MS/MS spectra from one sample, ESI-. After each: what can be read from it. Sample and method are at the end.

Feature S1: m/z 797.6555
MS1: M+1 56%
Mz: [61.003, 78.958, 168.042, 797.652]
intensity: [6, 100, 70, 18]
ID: Best ion formula, uncertain: C46H90N2O6P-. Observed at 11.9 min.

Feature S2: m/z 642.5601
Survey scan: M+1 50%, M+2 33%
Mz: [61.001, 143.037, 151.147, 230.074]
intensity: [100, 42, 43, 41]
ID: Best ion formula, uncertain: C39H77ClNO3-. Another ion of the same compound would help confirm this. Some main peaks are unassigned, so the spectrum may be mixed. Observed at 12.2 min.

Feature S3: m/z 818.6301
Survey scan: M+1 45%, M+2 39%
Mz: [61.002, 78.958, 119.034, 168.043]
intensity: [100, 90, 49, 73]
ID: Best ion formula, uncertain: C45H89NO9P-. Observed at 11.9 min.

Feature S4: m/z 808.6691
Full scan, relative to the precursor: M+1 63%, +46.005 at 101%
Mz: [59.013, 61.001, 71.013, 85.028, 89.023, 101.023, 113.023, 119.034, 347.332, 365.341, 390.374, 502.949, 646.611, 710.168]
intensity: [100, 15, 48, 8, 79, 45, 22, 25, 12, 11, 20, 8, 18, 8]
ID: Best ion formula, uncertain: C48H90NO8-. Another ion of the same compound would help confirm this. Observed at 11.9 min.

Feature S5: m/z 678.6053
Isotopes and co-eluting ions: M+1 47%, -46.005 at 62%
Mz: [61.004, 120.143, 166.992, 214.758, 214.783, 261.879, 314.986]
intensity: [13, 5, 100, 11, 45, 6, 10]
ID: The ion is C42H80NO5-. Another ion of the same compound would help confirm this. Some main peaks are unassigned, so the spectrum may be mixed. Observed at 12.1 min.

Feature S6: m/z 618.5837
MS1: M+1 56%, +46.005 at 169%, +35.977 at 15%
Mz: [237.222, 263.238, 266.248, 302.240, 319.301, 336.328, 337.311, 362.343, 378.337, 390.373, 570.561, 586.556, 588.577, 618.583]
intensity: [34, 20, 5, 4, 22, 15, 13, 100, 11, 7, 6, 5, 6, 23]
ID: Tentatively the lipid Cer 40:2;O2 (C40H77NO3, [M-H]-). Another ion of the same compound would help confirm this. Observed at 11.8 min.

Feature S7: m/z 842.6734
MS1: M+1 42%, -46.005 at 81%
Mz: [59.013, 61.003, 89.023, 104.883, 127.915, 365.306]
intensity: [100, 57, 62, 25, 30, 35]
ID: Best ion formula, uncertain: C48H92NO10-. Observed at 12.1 min.

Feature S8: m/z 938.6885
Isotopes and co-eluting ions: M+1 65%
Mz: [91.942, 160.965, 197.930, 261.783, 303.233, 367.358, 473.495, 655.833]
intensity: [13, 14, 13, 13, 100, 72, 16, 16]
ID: Tentatively the lipid PC 44:4 (C52H96NO8P, [M+HCOO]-). This scan alone may not settle the call. Observed at 12.2 min.

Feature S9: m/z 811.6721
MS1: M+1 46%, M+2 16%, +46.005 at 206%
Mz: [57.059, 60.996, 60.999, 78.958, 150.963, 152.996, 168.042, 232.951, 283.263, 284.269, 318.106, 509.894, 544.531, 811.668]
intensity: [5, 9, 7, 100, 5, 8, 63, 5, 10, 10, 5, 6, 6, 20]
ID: Best ion formula, uncertain: C47H92N2O6P-. Observed at 12.1 min.

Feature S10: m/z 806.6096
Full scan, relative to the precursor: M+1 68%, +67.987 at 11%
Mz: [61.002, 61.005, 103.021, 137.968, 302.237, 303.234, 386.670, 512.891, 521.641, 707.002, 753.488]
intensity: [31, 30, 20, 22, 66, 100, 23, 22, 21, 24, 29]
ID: Best ion formula, uncertain: C47H85NO7P-. This scan alone may not settle the call. Some main peaks are unassigned, so the spectrum may be mixed. Observed at 12.2 min.

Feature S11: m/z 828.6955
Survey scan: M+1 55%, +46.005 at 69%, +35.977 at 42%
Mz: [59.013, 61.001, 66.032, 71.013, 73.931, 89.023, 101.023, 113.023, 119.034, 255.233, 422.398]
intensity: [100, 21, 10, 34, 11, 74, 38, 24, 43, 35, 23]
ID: Best ion formula, uncertain: C48H94NO9-. Another ion of the same compound would help confirm this. Observed at 12.2 min.

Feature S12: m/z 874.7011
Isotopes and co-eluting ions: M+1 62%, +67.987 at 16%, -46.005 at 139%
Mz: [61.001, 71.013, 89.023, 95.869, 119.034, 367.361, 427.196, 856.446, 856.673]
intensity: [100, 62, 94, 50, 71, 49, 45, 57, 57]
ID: Best ion formula, uncertain: C49H96NO11-. Observed at 12.2 min.

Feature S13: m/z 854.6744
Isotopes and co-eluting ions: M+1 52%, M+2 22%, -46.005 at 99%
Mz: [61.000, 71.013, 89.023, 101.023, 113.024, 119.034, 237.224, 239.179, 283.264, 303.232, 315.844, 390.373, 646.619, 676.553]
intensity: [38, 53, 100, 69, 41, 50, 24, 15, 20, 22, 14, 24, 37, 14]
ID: Best ion formula, uncertain: C49H92NO10-. Observed at 11.9 min.

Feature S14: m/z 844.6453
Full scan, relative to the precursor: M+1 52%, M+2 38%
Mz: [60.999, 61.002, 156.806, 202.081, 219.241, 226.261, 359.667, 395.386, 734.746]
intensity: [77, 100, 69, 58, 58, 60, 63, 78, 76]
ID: The ion is C48H91ClNO8-. Another ion of the same compound would help confirm this. Some main peaks are unassigned, so the spectrum may be mixed. Observed at 11.9 min.

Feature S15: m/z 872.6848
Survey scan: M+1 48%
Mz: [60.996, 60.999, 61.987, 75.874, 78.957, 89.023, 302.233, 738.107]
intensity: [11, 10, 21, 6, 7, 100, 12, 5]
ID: Best ion formula, uncertain: C49H94NO11-. This scan alone may not settle the call. Observed at 12.0 min.

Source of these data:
Species: Mus musculus
Instrument: Thermo Q Exactive HF-X Orbitrap
Study design: Mice carrying the p53 K316P mutation, which shifts p53 toward the cytoplasm, show higher liver lipid levels. Liver lipidomics compared four wild type and four K316P mutant mice to probe the mechanism.
Method: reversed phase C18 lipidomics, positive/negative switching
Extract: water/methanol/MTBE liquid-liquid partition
Strain: C57BL/6J
Material: liver
Genotype: p53 K316P mutant
Dataset: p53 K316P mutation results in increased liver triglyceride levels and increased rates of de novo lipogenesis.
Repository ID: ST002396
